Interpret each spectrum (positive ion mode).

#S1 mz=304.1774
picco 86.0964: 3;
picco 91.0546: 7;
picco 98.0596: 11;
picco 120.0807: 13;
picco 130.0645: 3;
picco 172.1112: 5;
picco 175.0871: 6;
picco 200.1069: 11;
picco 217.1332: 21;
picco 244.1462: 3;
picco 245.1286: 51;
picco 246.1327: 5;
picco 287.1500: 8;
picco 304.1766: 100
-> Losses from the precursor: NH3 to 287.1500. [M+H]+ of C15H21N5O2; probably N=C(N)NCCCC1NC(=O)C(Cc2ccccc2)NC1=O or a near isomer. Likely class: Carboxylic acids and derivatives. Confidence 0.78. RT = 49 s.
Ranked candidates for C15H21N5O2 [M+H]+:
  N=C(N)NCCCC1NC(=O)C(Cc2ccccc2)NC1=O: 0.78
  something else: 0.22

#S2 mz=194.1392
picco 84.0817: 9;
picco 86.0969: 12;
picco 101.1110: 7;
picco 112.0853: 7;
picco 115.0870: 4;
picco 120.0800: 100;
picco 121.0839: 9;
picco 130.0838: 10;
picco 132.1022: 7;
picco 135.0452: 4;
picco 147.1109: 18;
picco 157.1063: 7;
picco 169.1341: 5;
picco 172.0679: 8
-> Low-mass fragments fit 132.1022 C6H14NO2+, 86.0969 C5H12N+. Tentative formulas, best first: C8H20NO4+ 0.28. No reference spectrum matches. RT = 44 s

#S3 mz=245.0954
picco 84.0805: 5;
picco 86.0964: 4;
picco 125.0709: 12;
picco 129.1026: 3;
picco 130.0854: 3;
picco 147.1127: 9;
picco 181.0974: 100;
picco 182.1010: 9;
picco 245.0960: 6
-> Tentatively Cyclo(L-Pro-OMet), C[S+]([O-])CCC1NC(=O)C2CCCN2C1=O or a related isomer (C10H16N2O3S, [M+H]+). Likely class: Carboxylic acids and derivatives. Confidence 0.61. RT = 35 s.
Ranked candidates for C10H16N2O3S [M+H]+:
  Cyclo(L-Pro-OMet), C[S+]([O-])CCC1NC(=O)C2CCCN2C1=O: 0.61
  something else: 0.39

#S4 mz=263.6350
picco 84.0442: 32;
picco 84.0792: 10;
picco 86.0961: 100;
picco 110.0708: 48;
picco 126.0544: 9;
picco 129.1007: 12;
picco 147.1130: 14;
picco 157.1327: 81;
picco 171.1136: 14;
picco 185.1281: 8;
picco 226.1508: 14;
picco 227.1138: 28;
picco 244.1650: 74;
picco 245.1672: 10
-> No formula scored well. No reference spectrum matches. RT = 43 s

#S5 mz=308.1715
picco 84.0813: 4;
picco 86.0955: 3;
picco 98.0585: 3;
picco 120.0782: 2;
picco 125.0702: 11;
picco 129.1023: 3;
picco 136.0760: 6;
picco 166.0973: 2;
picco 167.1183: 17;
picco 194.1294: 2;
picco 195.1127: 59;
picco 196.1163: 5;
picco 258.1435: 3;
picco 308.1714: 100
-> Likely formula C14H21N5O3 ([M+H]+, ion C14H22N5O3+). Confidence 0.80. RT = 36 s

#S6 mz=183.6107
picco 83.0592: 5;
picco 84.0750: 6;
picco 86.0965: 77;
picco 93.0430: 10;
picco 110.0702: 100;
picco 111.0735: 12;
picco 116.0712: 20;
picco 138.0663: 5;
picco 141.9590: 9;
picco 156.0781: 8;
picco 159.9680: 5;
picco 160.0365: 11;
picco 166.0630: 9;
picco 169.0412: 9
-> No formula scored well. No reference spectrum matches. RT = 32 s

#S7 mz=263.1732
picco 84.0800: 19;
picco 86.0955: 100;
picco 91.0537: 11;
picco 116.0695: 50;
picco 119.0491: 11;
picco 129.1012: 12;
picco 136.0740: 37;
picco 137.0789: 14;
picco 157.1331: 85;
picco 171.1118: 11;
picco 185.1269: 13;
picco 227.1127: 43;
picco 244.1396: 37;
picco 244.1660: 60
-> Losses from the precursor: C6H6 to 185.1269. Low-mass fragments fit 116.0695 C5H10NO2+, 91.0537 C7H7+, 86.0955 C5H12N+, 84.0800 C5H10N+. No formula scored well. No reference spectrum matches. RT = 37 s

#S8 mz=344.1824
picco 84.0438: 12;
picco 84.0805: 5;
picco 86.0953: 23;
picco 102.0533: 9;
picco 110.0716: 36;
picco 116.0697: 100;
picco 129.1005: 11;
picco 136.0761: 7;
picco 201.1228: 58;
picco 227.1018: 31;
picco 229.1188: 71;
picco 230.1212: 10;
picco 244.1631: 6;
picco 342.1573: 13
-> Tentatively Val-Glu-Pro, CC(C)C(N)C(=O)NC(CCC(=O)O)C(=O)N1CCCC1C(=O)O or a related isomer (C15H25N3O6, [M+H]+). Likely class: Carboxylic acids and derivatives. Confidence 0.60. RT = 35 s.
Ranked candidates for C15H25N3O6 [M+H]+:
  Val-Glu-Pro, CC(C)C(N)C(=O)NC(CCC(=O)O)C(=O)N1CCCC1C(=O)O: 0.60
  Glu-Val-Pro, CC(C)C(NC(=O)C(N)CCC(=O)O)C(=O)N1CCCC1C(=O)O: 0.07
  something else: 0.33

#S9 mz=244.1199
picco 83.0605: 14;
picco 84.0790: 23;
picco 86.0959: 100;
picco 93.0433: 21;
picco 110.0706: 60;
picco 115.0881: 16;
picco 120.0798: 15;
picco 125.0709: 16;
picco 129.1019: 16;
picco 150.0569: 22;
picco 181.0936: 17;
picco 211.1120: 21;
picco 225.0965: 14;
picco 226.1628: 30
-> Low-mass fragments fit 86.0959 C5H12N+, 83.0605 C4H7N2+. No formula scored well. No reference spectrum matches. RT = 42 s

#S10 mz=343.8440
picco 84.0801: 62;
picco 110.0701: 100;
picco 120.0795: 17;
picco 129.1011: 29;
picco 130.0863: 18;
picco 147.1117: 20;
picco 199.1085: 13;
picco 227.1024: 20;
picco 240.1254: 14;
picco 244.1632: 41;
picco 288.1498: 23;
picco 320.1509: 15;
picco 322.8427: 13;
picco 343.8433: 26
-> Low-mass fragments fit 130.0863 C6H12NO2+, 84.0801 C5H10N+. No formula scored well. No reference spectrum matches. RT = 42 s

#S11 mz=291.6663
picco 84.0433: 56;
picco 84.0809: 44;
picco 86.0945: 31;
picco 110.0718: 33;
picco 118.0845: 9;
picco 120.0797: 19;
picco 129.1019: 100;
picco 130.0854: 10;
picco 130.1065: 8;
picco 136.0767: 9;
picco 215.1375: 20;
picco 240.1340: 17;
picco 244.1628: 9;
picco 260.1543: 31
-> Low-mass fragments fit 84.0809 C5H10N+. No formula scored well. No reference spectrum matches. RT = 48 s

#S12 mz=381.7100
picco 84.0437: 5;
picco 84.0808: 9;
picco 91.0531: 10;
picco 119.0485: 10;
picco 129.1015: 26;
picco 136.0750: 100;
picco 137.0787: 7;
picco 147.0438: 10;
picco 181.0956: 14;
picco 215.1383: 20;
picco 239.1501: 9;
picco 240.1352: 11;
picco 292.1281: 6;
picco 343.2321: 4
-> Low-mass fragments fit 84.0808 C5H10N+, 84.0437 C4H6NO+. No formula scored well. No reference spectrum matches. RT = 41 s

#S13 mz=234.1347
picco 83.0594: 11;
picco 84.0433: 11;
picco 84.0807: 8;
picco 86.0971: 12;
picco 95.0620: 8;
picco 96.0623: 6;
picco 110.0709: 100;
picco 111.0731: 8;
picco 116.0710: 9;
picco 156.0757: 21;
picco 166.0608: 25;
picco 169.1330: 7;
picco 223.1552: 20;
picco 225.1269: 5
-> Low-mass fragments fit 116.0710 C5H10NO2+, 86.0971 C5H12N+, 84.0807 C5H10N+. Tentative formulas, best first: C10H20NO5+ 0.19. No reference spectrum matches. RT = 43 s

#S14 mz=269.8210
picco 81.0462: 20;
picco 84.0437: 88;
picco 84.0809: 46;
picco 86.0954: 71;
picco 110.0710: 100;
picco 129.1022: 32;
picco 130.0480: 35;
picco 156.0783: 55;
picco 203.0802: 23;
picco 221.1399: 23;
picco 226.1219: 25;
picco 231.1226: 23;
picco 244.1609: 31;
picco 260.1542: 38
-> No formula scored well. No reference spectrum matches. RT = 34 s

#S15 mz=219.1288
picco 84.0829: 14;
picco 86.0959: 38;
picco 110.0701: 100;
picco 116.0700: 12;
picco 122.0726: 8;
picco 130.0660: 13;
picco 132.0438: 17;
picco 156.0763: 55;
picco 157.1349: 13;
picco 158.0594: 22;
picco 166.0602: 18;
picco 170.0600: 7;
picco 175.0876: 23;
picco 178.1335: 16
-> Possibly a dimer of the ion at 110.0701. Low-mass fragments fit 86.0959 C5H12N+. No formula scored well. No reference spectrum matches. RT = 36 s

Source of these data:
Species named by the depositors: Homo sapiens
Mass spectrometer: maXis
This injection: material: culture supernatant; strain: Staphylococcus hominis SK119; extract: SPE, 100% methanol elution; method: C18 reverse phase, positive ESI, maXis Impact HD; setting: aerobic; medium: tryptic soy broth
Project: HMP cultures full set
